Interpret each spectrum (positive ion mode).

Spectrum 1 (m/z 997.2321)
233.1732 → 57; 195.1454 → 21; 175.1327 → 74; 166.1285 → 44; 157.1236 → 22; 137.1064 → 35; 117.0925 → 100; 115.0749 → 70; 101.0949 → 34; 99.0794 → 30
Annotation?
Formula: undetermined. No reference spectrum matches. RT = 517 s

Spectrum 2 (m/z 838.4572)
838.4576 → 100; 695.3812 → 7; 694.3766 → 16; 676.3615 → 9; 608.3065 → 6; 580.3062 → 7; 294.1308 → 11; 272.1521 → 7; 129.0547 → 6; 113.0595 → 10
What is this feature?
Small ions: 129.0547 C6H9O3+. Formula: undetermined. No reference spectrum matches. RT = 265 s

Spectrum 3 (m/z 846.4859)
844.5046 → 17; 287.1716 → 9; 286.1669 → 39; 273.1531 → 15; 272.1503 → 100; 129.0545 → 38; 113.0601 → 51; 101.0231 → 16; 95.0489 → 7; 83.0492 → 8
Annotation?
Best ion formula, uncertain: C42H72NO16+. RT = 253 s.
Peak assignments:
- m/z 272.1503 C13H22NO5+
- m/z 129.0545 C6H9O3+
- m/z 113.0601 C6H9O2+
- m/z 101.0231 C4H5O3+
- m/z 95.0489 C6H7O+
- m/z 83.0492 C5H7O+

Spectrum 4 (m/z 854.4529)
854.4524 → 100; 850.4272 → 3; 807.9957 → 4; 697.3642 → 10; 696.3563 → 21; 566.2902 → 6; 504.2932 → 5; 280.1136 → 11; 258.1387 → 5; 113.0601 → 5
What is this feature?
Small ions: 113.0601 C6H9O2+. Formula: undetermined. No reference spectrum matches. RT = 255 s

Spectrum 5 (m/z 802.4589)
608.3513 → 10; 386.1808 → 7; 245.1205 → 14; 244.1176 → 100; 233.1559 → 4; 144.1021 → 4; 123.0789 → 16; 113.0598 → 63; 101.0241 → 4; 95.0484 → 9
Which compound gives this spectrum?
C40H68NO15+; most likely C40H67NO15 as [M+H]+. No structure assigned. RT = 246 s.
Peak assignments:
- m/z 608.3513 C25H54NO15+ loss of C15H14
- m/z 386.1808 C18H28NO8+
- m/z 244.1176 C11H18NO5+
- m/z 113.0598 C6H9O2+
- m/z 101.0241 C4H5O3+

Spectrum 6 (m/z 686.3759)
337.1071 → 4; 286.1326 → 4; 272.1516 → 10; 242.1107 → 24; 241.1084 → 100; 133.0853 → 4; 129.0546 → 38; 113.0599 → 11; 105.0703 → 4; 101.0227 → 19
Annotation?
Best ion formula, uncertain: C34H56NO13+. RT = 310 s.
Peak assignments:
- m/z 337.1071 C20H17O5+
- m/z 241.1084 C12H17O5+
- m/z 133.0853 C6H13O3+
- m/z 129.0546 C6H9O3+
- m/z 113.0599 C6H9O2+
- m/z 105.0703 C8H9+
- m/z 101.0227 C4H5O3+

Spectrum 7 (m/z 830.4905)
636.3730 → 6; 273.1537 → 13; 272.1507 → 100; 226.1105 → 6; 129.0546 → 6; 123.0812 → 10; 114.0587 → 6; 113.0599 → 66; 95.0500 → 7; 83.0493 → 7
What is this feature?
C42H72NO15+; most likely C42H71NO15 as [M+H]+. No structure assigned. RT = 289 s.
Peak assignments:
- m/z 272.1507 C13H22NO5+
- m/z 129.0546 C6H9O3+
- m/z 123.0812 C8H11O+
- m/z 113.0599 C6H9O2+
- m/z 95.0500 C6H7O+
- m/z 83.0493 C5H7O+

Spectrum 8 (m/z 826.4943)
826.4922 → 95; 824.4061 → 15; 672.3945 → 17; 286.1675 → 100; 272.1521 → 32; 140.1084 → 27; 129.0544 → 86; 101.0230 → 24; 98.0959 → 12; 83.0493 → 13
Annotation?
Small ions: 101.0230 C4H5O3+, 83.0493 C5H7O+. Formula: undetermined. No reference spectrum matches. RT = 279 s

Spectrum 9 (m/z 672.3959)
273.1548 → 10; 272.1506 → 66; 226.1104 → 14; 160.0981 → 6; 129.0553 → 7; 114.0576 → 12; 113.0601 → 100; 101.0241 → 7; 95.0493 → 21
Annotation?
Best ion formula, uncertain: C34H58NO12+. RT = 313 s.
Peak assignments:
- m/z 272.1506 C13H22NO5+
- m/z 160.0981 C7H14NO3+
- m/z 129.0553 C6H9O3+
- m/z 113.0601 C6H9O2+
- m/z 101.0241 C4H5O3+
- m/z 95.0493 C6H7O+

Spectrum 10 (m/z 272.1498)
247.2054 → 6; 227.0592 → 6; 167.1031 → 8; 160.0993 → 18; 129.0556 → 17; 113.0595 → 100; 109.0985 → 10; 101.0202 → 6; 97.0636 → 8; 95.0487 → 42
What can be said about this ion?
Best ion formula, uncertain: C13H22NO5+. RT = 313 s.
Peak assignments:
- m/z 129.0556 C6H9O3+ loss of C7H13NO2
- m/z 113.0595 C6H9O2+ loss of C7H13NO3
- m/z 95.0487 C6H7O+ loss of C7H15NO4

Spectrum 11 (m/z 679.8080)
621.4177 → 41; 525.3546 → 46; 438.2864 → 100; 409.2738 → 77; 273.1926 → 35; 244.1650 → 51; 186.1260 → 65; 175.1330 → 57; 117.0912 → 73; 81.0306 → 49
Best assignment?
Small ions: 117.0912 C6H13O2+. Formula: undetermined. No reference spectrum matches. RT = 506 s

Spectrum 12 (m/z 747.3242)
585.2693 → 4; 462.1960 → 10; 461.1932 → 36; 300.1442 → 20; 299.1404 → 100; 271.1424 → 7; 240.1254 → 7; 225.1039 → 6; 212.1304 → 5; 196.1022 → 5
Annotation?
C39H47N4O11+; most likely C39H46N4O11 as [M+H]+. No structure assigned. RT = 248 s.
Peak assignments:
- m/z 461.1932 C23H29N2O8+
- m/z 299.1404 C17H19N2O3+
Possible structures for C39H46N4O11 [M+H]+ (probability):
- C=CC1=C(C)C(=Cc2[nH]c(Cc3[nH]c(C=C4NC(=O)C(C)=C4C=C)c(C)c3CCC(=O)OCC3OC(O)C(O)C(O)C3O)c(CCC(=O)O)c2C)NC1=O 22%
- C=CC1=C(C)C(=Cc2[nH]c(Cc3[nH]c(C=C4NC(=O)C(C)=C4C=C)c(C)c3CCC(=O)O)c(CCC(=O)OC3OC(CO)C(O)C(O)C3O)c2C)NC1=O 18%
- C=CC1=C(C)C(=Cc2[nH]c(Cc3[nH]c(C=C4NC(=O)C(C)=C4C=C)c(C)c3CCC(=O)OC3OC(CO)C(O)C(O)C3O)c(CCC(=O)O)c2C)NC1=O (in silico) 6%
- none of these 54%

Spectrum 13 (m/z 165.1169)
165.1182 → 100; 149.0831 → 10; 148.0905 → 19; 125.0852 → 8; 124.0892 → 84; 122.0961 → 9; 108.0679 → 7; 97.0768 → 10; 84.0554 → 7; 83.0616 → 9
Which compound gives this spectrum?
Precursor loses NH3 to 148.0905. Formula: undetermined. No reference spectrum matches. RT = 602 s

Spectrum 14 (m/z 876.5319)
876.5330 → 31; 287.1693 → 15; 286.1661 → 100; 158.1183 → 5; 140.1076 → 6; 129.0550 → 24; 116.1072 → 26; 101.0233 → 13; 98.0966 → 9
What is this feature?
Small ions: 158.1183 C8H16NO2+, 140.1076 C8H14NO+, 129.0550 C6H9O3+, 116.1072 C6H14NO+, 101.0233 C4H5O3+, 98.0966 C6H12N+. Formula: undetermined. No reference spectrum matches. RT = 254 s

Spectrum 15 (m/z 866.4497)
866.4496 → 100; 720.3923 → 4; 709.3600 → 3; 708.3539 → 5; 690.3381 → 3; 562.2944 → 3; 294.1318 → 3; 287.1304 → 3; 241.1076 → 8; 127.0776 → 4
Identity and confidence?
Precursor loses C6H10O4 to 720.3923. Formula: undetermined. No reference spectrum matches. RT = 310 s

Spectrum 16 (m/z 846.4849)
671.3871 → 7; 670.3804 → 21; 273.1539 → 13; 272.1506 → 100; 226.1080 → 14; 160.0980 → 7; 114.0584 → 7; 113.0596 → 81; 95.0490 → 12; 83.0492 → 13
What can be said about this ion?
Best ion formula, uncertain: C42H72NO16+. RT = 284 s.
Peak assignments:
- m/z 671.3871 C31H59O15+ loss of C11H13NO
- m/z 670.3804 C34H56NO12+ loss of C8H16O4
- m/z 272.1506 C13H22NO5+
- m/z 226.1080 C11H16NO4+
- m/z 160.0980 C7H14NO3+
- m/z 113.0596 C6H9O2+
- m/z 95.0490 C6H7O+
- m/z 83.0492 C5H7O+

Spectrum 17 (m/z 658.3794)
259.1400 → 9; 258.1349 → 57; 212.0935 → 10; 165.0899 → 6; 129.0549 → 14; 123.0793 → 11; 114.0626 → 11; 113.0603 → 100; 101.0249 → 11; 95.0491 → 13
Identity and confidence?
Small ions: 129.0549 C6H9O3+, 113.0603 C6H9O2+, 95.0491 C6H7O+. Formula: undetermined. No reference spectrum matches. RT = 291 s

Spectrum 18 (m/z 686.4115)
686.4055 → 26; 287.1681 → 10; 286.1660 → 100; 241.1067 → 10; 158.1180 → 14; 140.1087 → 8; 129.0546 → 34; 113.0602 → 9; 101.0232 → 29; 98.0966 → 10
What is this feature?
Small ions: 158.1180 C8H16NO2+, 113.0602 C6H9O2+, 101.0232 C4H5O3+, 98.0966 C6H12N+. Tentative formulas, best first: C33H61NNaO12+ 0.10. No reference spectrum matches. RT = 256 s

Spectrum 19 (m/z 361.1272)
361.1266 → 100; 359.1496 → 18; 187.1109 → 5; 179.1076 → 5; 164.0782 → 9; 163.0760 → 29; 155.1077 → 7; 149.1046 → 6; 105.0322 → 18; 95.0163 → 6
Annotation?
Best ion formula, uncertain: C17H22NaO7+. RT = 251 s

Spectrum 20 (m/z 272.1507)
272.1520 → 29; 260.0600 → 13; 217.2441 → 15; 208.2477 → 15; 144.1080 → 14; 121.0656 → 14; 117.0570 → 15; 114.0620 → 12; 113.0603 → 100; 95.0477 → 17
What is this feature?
Best ion formula, uncertain: C13H22NO5+. RT = 268 s

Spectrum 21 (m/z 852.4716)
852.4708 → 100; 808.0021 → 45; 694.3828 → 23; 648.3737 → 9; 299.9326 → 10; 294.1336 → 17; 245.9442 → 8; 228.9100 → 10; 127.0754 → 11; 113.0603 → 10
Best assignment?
Small ions: 113.0603 C6H9O2+. Formula: undetermined. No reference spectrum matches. RT = 300 s

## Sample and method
Species: Homo sapiens
Acquired on: maXis
Preparation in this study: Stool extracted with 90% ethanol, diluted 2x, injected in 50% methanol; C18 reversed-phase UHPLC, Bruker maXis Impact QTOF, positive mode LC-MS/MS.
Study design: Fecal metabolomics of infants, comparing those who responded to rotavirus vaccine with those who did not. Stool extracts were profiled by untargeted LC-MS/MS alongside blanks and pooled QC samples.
Clinical group: rotavirus vaccine responder
Cesarean delivery: No
Treatment: antibiotic use: <1 week
Material: stool
Extract: 90% ethanol
Data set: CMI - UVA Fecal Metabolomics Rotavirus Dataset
